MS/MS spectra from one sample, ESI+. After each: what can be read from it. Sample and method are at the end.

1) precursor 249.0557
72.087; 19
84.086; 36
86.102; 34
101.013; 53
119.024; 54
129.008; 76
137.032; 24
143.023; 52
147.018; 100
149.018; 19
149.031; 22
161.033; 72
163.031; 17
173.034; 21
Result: Candidate ion formulas, none certain: C8H13N2O5S+ 0.14. Eluted at 0.4 min.

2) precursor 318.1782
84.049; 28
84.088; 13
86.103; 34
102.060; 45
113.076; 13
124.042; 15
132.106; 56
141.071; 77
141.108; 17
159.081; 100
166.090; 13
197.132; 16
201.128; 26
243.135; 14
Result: Reads as calcium adduct ion (CaC17H28NO2+). Estimated probability 0.58. Eluted at 2.3 min.

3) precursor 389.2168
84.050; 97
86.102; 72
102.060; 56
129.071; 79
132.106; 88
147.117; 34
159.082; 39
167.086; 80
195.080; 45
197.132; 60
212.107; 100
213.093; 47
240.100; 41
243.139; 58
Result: No confident match or formula. Eluted at 2.6 min.

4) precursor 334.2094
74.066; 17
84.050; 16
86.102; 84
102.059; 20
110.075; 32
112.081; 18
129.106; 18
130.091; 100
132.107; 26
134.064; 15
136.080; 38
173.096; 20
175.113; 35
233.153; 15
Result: Unknown. Eluted at 2.7 min.

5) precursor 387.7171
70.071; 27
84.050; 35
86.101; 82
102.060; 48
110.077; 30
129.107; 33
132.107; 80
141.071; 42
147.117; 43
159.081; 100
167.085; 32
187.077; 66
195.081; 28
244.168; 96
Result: No confident match or formula. Eluted at 2.7 min.

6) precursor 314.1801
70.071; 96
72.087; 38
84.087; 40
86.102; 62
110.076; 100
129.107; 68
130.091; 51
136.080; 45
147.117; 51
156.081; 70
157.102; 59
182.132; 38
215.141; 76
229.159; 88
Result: No annotation. Eluted at 2.8 min.

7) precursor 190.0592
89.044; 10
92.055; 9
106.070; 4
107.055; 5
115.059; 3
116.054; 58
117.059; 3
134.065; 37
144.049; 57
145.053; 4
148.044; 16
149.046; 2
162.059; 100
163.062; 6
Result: Reads as aluminium adduct ion (AlC10H11O2+). Estimated probability 0.58. Eluted at 2.8 min.

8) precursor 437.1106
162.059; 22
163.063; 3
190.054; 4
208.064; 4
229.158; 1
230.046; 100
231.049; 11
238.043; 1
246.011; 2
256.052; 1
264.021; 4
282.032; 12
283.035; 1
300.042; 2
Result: Not annotated. Eluted at 2.8 min.

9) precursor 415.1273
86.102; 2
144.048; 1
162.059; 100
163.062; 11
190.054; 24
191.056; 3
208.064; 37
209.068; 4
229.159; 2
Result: Candidate ion formulas, none certain: C20H23N4O2S2+ 0.10. Eluted at 2.9 min.

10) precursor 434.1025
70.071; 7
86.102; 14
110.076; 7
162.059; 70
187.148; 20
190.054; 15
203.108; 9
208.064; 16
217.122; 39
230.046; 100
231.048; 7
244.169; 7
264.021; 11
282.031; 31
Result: Candidate ion formulas, none certain: C19H20N3O7S+ 0.22. Eluted at 2.9 min.

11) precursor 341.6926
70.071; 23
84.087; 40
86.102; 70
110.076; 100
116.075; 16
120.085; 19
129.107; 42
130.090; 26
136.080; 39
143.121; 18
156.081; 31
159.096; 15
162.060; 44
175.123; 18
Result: Unassigned. Eluted at 3.0 min.

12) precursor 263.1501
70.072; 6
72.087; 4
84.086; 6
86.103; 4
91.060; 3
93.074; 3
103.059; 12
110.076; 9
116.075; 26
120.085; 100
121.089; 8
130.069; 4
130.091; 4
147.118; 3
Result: Tentative composition C12H23O6+. This spectrum alone may not be enough to confirm it. Some main peaks are unassigned, so the spectrum may be mixed. Eluted at 3.1 min.

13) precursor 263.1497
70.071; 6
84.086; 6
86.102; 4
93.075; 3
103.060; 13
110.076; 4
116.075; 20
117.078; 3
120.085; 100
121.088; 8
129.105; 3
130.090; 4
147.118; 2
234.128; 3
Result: Tentative composition C12H23O6+. This spectrum alone may not be enough to confirm it. Some main peaks are unassigned, so the spectrum may be mixed. Eluted at 3.1 min.

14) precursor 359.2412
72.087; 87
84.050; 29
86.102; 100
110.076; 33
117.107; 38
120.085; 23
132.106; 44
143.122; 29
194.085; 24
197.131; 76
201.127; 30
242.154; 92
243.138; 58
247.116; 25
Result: Unassigned. Eluted at 3.1 min.

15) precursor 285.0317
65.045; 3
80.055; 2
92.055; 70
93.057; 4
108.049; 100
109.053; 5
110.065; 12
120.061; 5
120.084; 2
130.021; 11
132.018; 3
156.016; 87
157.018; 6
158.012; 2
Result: Candidate ion formulas, none certain: C7H14N2O6PS+ 0.11. Eluted at 3.5 min.

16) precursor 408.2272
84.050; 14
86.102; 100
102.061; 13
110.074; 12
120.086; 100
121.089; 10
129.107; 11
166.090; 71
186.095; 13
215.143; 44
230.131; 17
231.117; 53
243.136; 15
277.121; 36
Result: No confident match or formula. Eluted at 3.6 min.

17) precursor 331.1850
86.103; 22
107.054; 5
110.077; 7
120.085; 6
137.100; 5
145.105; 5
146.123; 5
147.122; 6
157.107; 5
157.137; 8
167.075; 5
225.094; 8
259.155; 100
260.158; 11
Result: Candidate ion formulas, none certain: C19H27N2OS+ 0.09. Eluted at 3.9 min.

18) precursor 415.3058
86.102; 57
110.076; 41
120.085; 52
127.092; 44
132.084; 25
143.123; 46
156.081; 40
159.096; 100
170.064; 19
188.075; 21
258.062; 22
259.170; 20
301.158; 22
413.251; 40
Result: Unassigned. Eluted at 3.9 min.

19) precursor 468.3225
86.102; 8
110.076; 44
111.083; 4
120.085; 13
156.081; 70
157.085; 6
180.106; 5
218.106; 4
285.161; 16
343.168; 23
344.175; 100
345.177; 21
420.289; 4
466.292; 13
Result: Tentative composition C28H42N3O3+. A better scan would help confirm this. Some main peaks are unassigned, so the spectrum may be mixed. Eluted at 4.2 min.

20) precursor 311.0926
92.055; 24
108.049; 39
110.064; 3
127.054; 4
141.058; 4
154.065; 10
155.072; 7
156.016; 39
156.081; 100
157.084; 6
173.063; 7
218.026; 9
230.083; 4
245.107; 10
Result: Unknown. Eluted at 4.2 min.

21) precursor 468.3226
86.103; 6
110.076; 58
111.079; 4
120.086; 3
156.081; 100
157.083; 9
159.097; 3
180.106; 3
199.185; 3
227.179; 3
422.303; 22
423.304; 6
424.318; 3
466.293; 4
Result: Tentatively CCC=CCC=CCC=CCC=CCC=CCCCCCC(=O)NC(Cc1ncc[nH]1)C(=O)O or a related isomer (C28H41N3O3, [M+H]+). A better scan would help confirm this. Estimated probability 0.64. Eluted at 4.4 min.
Chance of each structure for C28H41N3O3 [M+H]+: CCC=CCC=CCC=CCC=CCC=CCCCCCC(=O)NC(Cc1ncc[nH]1)C(=O)O: 0.21 | not listed: 0.79
Peak formulas, by exact mass: 156.081 C11H10N+

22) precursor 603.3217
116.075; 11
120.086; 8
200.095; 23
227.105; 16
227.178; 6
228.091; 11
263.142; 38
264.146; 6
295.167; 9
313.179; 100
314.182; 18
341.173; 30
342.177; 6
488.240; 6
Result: Likely formula C34H42N4O6 ([M+H]+, ion C34H43N4O6+). A better scan would help confirm this. Estimated probability 0.72. Eluted at 4.6 min.
Peak formulas, by exact mass: 227.105 C10H15N2O4+ | 227.178 C12H23N2O2+ | 295.167 C15H23N2O4+ | 313.179 C15H25N2O5+ | 341.173 C16H25N2O6+ | 488.240 C32H30N3O2+

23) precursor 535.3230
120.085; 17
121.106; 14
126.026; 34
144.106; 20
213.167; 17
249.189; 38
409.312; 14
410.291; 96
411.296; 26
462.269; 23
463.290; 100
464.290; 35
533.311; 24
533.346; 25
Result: Candidate ion formulas, none certain: C29H47N2O5S+ 0.10. Eluted at 4.7 min.

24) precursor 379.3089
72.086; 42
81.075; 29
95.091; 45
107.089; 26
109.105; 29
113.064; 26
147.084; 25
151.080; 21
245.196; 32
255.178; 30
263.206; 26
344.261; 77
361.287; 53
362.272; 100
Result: No confident match or formula. Eluted at 5.0 min.

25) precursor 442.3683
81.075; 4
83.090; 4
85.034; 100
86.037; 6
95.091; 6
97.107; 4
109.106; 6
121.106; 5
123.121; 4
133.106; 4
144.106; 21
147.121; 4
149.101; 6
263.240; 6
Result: Tentative composition C29H48NO2+. Another ion of the same compound would help confirm this. Eluted at 5.8 min.

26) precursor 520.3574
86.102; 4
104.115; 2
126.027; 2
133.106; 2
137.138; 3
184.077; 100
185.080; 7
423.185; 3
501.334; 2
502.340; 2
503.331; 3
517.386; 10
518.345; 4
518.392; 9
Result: Candidate ion formulas, none certain: C32H46N3O3+ 0.14. Eluted at 6.4 min.

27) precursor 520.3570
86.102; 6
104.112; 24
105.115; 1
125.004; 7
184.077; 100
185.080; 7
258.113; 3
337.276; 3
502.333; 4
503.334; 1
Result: Candidate ion formulas, none certain: C30H51NO4P+ 0.62; C29H50N3O3S+ 0.09. Eluted at 6.5 min.

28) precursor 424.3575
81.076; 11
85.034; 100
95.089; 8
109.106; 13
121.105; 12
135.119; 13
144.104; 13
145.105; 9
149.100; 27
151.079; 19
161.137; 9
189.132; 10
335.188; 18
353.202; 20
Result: Unknown. Eluted at 6.7 min.

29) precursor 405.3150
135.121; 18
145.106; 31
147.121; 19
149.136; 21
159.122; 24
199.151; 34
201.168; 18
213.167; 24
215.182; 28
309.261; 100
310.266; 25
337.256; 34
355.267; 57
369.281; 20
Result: Tentative composition C27H42NaO+. Another ion of the same compound would help confirm this. Some main peaks are unassigned, so the spectrum may be mixed. Eluted at 6.8 min.

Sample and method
Source: Mus musculus
MS platform: impact
Run details: treatment: uninfected control; material: feces; extract: 50% methanol; latitude and longitude as deposited: 32.84 N, 117.26 W; infection phase: post; health: healthy; method: LC-MS C18 positive ESI, maXis Impact; time: day 64 post-infection
Keywords: Chagas, fecal, Trypanosoma cruzi
MassIVE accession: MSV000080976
